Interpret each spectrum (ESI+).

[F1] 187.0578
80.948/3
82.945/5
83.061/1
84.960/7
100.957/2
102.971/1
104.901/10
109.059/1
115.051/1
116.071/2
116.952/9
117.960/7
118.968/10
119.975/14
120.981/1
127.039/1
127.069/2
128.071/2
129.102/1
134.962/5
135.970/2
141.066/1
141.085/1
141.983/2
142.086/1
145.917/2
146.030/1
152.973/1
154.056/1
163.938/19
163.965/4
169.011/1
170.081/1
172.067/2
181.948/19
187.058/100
Best ion formula, uncertain: C6H12NaO5+. The call may need more than this one scan. It comes off at 0.6 min.

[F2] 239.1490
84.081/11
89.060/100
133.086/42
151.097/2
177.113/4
Small ions: 133.086 C6H13O3+, 89.060 C4H9O2+, 84.081 C5H10N+. Often a marker: 133.086 (polyethylene glycol unit), 89.060 (polyethylene glycol unit); isomers are possible. It comes off at 0.7 min.

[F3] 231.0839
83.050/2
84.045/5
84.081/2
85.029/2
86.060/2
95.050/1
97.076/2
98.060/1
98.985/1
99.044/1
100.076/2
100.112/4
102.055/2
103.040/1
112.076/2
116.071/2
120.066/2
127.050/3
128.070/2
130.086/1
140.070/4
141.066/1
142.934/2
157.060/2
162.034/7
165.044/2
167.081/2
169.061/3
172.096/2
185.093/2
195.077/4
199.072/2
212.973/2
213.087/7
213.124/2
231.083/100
Small ions: 169.061 C7H9N2O3+, 141.066 C6H9N2O2+, 128.070 C6H10NO2+, 127.050 C5H7N2O2+, 120.066 C4H10NO3+, 112.076 C6H10NO+, 103.040 C4H7O3+, 102.055 C4H8NO2+, 100.076 C5H10NO+, 98.060 C5H8NO+, 97.076 C5H9N2+, 95.050 C6H7O+, 86.060 C4H8NO+, 84.081 C5H10N+, 84.045 C4H6NO+. Often a marker: 84.081 (lysine or pipecolate immonium), 84.045 (glutamate or glutamine fragment); isomers are possible. It comes off at 0.7 min.

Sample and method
Source given for the study: environmental samples
Instrument: Q Exactive
Sample: extract: solid phase extraction (PPL), methanol elution; material: seawater dissolved organic matter; depth (m): 10; method: C18 reverse phase, Q Exactive; setting: reef
Study: DOM samples from Aruba 2019
Keywords: dissolved organic matter
